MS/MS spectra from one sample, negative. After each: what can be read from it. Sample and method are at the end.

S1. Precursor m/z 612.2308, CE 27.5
strong (>30%): 59.014 [C2H3O2-] 89.025 [C3H5O3-] 71.014 [C3H3O2-] 179.056 [C6H11O6-]
medium (5-30%): 119.035 [C4H7O4-] 113.025 [C5H5O3-] 101.025 [C4H5O3-] 85.030 [C4H5O2-] 69.079 116.929 143.035 [C6H7O4-] 161.046 [C6H9O5-]
weak (<5%): 61.988
Annotation: Ion formula probably C28H38NO14-.

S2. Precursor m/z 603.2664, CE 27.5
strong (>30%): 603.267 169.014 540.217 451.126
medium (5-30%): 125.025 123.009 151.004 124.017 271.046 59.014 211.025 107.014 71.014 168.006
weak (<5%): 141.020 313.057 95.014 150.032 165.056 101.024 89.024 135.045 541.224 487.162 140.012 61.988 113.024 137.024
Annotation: By mass alone: 141.020 C6H5O4-, 125.025 C6H5O3-, 113.024 C5H5O3-, 101.024 C4H5O3-, 95.014 C5H3O2-, 89.024 C3H5O3-, 71.014 C3H3O2-, 59.014 C2H3O2-. Formula: undetermined. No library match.

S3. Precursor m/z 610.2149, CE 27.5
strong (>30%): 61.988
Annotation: Ion formula probably C28H36NO14-.

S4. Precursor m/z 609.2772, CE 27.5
strong (>30%): 59.014 [C2H3O2-] 71.014 [C3H3O2-] 89.025 [C3H5O3-] 101.025 [C4H5O3-] 609.279 [precursor] 119.035 [C4H7O4-] 113.025 [C5H5O3-]
medium (5-30%): 211.134 [C12H19O3-] 447.226 [C21H35O10- (loss of C6H10O5)] 85.030 [C4H5O2-] 179.056 [C6H11O6-] 161.046 [C6H9O5-] 397.135 [C15H25O12-] 73.030 [C3H5O2-] 143.035 [C6H7O4-] 415.146 [C15H27O13- (loss of C12H18O2)] 125.025 [C6H5O3-] 87.009 [C3H3O3-] 197.046 [C9H9O5-] 83.014 [C4H3O2-]
weak (<5%): 95.014 [C5H3O2-] 99.009 [C4H3O3-] 131.035 [C5H7O4-]
Annotation: C27H45O15-; most likely C27H46O15 as [M-H]-. No structure assigned.

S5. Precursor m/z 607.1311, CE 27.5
strong (>30%): 133.015 [C4H5O5-]
medium (5-30%): 149.046 [C5H9O5-] 179.035 [C9H7O4-] 115.004 [C4H3O4-] 135.045 [C8H7O2-] 71.014 [C3H3O2-] 59.014 [C2H3O2-] 311.076 169.014 [C7H5O5-] 301.000 161.024 [C9H5O3-]
weak (<5%): 125.025 [C6H5O3-] 295.045
Annotation: C27H27O16-; most likely C27H28O16 as [M-H]-. No structure assigned.

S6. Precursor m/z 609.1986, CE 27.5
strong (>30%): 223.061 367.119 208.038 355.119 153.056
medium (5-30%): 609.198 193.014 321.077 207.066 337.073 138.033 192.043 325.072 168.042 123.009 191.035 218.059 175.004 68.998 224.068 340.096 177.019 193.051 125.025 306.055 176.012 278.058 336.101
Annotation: Tentative formulas, best first: C32H33O12-, score 0.73. Top candidate: [M-H]- of C32H34O12. Assuming C32H33O12-: main product ions: 367.119 C21H19O6-, 355.119 C20H19O6-, 337.073 C19H13O6-, 325.072 C18H13O6-, 321.077 C19H13O5-, 223.061 C11H11O5-, 207.066 C11H11O4-, 193.051 C10H9O4-, 193.014 C9H5O5-, 191.035 C10H7O4-, 177.019 C9H5O4-, 153.056 C8H9O3-, 125.025 C6H5O3-, 68.998 C3HO2-. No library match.

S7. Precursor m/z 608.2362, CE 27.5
strong (>30%): 59.014 [C2H3O2-] 71.014 [C3H3O2-] 89.025 [C3H5O3-] 113.025 [C5H5O3-] 101.025 [C4H5O3-] 85.030 [C4H5O2-] 125.025 [C6H5O3-]
medium (5-30%): 169.014 [C7H5O5-] 119.035 [C4H7O4-] 61.988 445.296 247.171 [C16H23O2-] 95.014 [C5H3O2-] 73.029 [C3H5O2-] 135.046 [C8H7O2-] 590.342 446.298 57.034 [C3H5O-] 447.311 143.036 [C6H7O4-] 275.019 [C13H7O7-] 148.041 [C8H6NO2-] 161.046 [C6H9O5-] 114.028 179.056 [C6H11O6-] 401.192 383.184 83.014 [C4H3O2-]
Annotation: Ion formula probably C29H38NO13-.

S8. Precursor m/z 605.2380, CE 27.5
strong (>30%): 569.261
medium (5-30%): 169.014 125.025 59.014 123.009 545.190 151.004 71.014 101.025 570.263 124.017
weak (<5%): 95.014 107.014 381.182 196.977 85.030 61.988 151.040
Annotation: Precursor loses HCl to 569.261. By mass alone: 125.025 C6H5O3-, 101.025 C4H5O3-, 71.014 C3H3O2-, 59.014 C2H3O2-. Formula: undetermined. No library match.

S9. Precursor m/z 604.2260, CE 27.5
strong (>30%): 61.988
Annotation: Tentative formulas, best first: C26H38NO15-, score 0.73. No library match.

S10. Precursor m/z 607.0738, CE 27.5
strong (>30%): 178.999 151.004 283.025 481.042 [C23H13O12- (loss of C6H6O3)] 209.118 463.031 409.057 [C21H13O9- (loss of C8H6O6)]
medium (5-30%): 169.015 [C7H5O5-] 125.025 [C6H5O3-] 259.025 [C13H7O6-] 59.014 [C2H3O2-] 107.014 96.960 287.020 397.135 71.014 [C3H3O2-] 231.029 415.145 255.030 257.045 [C14H9O5-] 63.024 [C5H3-] 227.035 [C13H7O4-] 101.024 [C4H5O3-] 83.014 [C4H3O2-] 571.050 309.039 89.025 [C3H5O3-] 419.040
Annotation: C29H19O15-; most likely C29H20O15 as [M-H]-. No structure assigned.

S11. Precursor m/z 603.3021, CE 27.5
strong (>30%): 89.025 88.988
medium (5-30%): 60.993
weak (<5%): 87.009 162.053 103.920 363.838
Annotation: Tentative formulas, best first: C29H47O13-, score 0.88. Assuming C29H47O13-: main product ions: 89.025 C3H5O3-, 88.988 C2HO4-, 87.009 C3H3O3-, 60.993 CHO3-. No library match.

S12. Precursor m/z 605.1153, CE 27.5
strong (>30%): 605.115 [precursor] 169.014 [C7H5O5-] 465.068 [C20H17O13- (loss of C7H8O3)] 125.025 [C6H5O3-]
medium (5-30%): 313.057 [C13H13O9-] 124.017 [C6H4O3-•] 123.009 107.014 168.006 [C7H4O5-•] 151.004 69.081 211.026 [C9H7O6-] 71.014 [C3H3O2-] 453.104 [C20H21O12- (loss of C7H4O4)] 297.063 [C13H13O8-] 466.070
weak (<5%): 193.014 [C9H5O5-] 139.004 139.040 [C7H7O3-]
Annotation: Tentatively COc1cc(OC2OC(COC(=O)c3cc(O)c(O)c(O)c3)C(O)C(O)C2OC(=O)c2cc(O)c(O)c(O)c2)ccc1O or a related isomer (C27H26O16, [M-H]-).
Possible structures for C27H26O16 [M-H]- (probability): COc1cc(OC2OC(COC(=O)c3cc(O)c(O)c(O)c3)C(O)C(O)C2OC(=O)c2cc(O)c(O)c(O)c2)ccc1O, p=0.10; other, p=0.90

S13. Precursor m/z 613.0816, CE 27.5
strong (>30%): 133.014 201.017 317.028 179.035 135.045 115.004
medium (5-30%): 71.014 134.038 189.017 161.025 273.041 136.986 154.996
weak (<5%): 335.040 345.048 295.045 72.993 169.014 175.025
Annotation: By mass alone: 115.004 C4H3O4-, 71.014 C3H3O2-. Formula: undetermined. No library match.

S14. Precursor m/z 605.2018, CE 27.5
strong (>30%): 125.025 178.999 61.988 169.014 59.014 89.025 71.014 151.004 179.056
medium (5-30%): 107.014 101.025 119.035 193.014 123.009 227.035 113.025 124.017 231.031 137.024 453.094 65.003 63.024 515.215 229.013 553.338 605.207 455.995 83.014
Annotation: By mass alone: 125.025 C6H5O3-, 119.035 C4H7O4-, 113.025 C5H5O3-, 101.025 C4H5O3-, 89.025 C3H5O3-, 83.014 C4H3O2-, 71.014 C3H3O2-, 63.024 C5H3-, 59.014 C2H3O2-. Commonly read as 113.025 (hexuronic acid or hexose fragment), 89.025 (lactate), though other structures fit. Formula: undetermined. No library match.

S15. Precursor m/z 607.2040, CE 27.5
strong (>30%): 178.999 59.014 [C2H3O2-] 151.004 533.203 [C27H33O11- (loss of C2H2O3)] 71.014 [C3H3O2-] 473.182 [C25H29O9- (loss of C4H6O5)] 283.025 545.202 [C28H33O11- (loss of CH2O3)] 491.193 [C25H31O10- (loss of C4H4O4)] 259.024 503.191 [C26H31O10- (loss of C3H4O4)] 151.040 [C8H7O3-] 409.055 481.040 101.024 [C4H5O3-] 125.025 [C6H5O3-] 169.015 [C7H5O5-] 89.024 [C3H5O3-] 287.017 83.014 [C4H3O2-] 463.032 107.014
medium (5-30%): 113.025 [C5H5O3-] 84.951 85.029 [C4H5O2-] 485.183 [C26H29O9- (loss of C3H6O5)] 199.039 329.142
Annotation: Ion formula probably C29H35O14-.

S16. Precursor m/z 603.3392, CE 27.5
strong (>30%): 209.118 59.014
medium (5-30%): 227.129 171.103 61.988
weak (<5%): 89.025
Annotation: By mass alone: 171.103 C9H15O3-, 59.014 C2H3O2-. Tentative formulas, best first: C31H47N4O8-, score 0.12. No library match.

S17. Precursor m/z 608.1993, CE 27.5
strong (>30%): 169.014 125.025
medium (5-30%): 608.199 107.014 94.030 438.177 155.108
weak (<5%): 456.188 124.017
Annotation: Tentative formulas, best first: C28H34NO14-, score 0.86. Top candidate: [M-H]- of C28H35NO14. Assuming C28H34NO14-: assigned ions: 456.188 C21H30NO10-, 438.177 C21H28NO9-, 169.014 C7H5O5-, 155.108 C9H15O2-, 125.025 C6H5O3-, 94.030 C5H4NO-. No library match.

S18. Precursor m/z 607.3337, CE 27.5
strong (>30%): 59.014 [C2H3O2-] 503.324 [C26H47O9- (loss of C3H4O4)] 71.014 [C3H3O2-]
medium (5-30%): 89.025 [C3H5O3-] 101.024 [C4H5O3-] 521.334 [C26H49O10- (loss of C3H2O3)] 85.030 [C4H5O2-] 113.025 [C5H5O3-] 283.170 [C19H23O2-] 119.035 [C4H7O4-] 589.332 73.030 [C3H5O2-] 161.046 [C6H9O5-] 165.056 [C9H9O3-] 569.260 359.280 [C20H39O5-] 125.025 [C6H5O3-] 445.296 [C27H41O5- (loss of C2H10O8)] 61.988 169.014 [C7H5O5-] 383.189 504.328 150.032 57.034 [C3H5O-] 427.283 83.014 [C4H3O2-]
weak (<5%): 78.959 209.118 [C12H17O3-]
Annotation: C29H51O13-; most likely C29H52O13 as [M-H]-. No structure assigned.

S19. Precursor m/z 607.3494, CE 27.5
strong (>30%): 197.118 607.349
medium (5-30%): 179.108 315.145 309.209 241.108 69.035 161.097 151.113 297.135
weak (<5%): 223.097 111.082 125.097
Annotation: Tentative formulas, best first: C33H51O10-, score 0.87. Top candidate: [M-H]- of C33H52O10. Assuming C33H51O10-: peaks explained: 315.145 C15H23O7-, 309.209 C18H29O4-, 297.135 C15H21O6-, 241.108 C12H17O5-, 197.118 C11H17O3-, 179.108 C11H15O2-, 161.097 C11H13O-, 151.113 C10H15O-, 125.097 C8H13O-, 111.082 C7H11O-, 69.035 C4H5O-. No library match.

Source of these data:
Source given for the study: Stachyurus yunnanensis
Instrument: Q Exactive
Title: Reference metabolome of Stachyurus yunnanensis, several tissues, redundant spectra removed
